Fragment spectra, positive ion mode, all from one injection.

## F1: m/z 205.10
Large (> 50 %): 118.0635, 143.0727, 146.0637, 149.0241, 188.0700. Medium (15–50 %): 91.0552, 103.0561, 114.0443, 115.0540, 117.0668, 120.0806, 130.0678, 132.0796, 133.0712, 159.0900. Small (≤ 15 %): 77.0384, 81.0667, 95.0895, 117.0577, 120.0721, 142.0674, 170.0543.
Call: Likely inorganic or metal-containing ion. This scan alone may not settle the call. RT 4.5 min.

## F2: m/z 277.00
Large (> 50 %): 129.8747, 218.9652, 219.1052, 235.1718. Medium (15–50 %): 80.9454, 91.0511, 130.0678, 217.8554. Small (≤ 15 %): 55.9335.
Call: Likely inorganic or metal-containing ion. This scan alone may not settle the call. RT 4.5 min.

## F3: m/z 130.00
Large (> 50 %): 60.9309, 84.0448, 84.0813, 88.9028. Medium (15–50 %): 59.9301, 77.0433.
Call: Likely inorganic or metal-containing ion. This scan alone may not settle the call. RT 4.5 min.

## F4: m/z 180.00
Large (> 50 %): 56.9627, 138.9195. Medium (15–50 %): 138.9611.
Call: Likely inorganic or metal-containing ion. RT 4.5 min.

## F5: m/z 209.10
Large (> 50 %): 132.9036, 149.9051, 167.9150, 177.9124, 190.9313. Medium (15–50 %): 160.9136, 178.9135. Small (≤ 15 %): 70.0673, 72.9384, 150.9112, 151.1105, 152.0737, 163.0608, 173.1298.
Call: Likely inorganic or metal-containing ion. The spectrum may be mixed. RT 4.5 min.

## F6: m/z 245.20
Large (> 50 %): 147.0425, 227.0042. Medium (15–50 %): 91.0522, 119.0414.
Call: Likely inorganic or metal-containing ion. This scan alone may not settle the call. RT 4.5 min.

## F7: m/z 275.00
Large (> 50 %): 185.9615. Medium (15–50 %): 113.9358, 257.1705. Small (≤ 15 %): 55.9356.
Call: Likely inorganic or metal-containing ion. This scan alone may not settle the call. RT 4.5 min.

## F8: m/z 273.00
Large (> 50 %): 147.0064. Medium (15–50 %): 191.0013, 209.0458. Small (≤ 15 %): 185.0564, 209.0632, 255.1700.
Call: Likely inorganic or metal-containing ion. This scan alone may not settle the call. RT 4.5 min.

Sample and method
Organism or sample type: Mus musculus
MS platform: ABI Sciex 5600 TripleTOF
Preparation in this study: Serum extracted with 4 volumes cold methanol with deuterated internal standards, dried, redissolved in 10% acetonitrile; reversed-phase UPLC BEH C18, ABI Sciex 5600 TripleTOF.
Genotype: Ahr heterozygous (Ahr+/-)
Material: serum
Treatment: none (chow diet)
Sample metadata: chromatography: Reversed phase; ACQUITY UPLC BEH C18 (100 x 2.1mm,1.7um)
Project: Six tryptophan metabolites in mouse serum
